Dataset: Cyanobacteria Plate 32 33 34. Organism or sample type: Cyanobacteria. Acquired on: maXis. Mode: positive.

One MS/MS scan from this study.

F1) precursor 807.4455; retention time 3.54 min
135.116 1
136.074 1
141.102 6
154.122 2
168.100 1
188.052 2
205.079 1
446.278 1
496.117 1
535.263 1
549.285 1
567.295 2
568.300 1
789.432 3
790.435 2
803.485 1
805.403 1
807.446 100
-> Precursor loses H2O to 789.432.
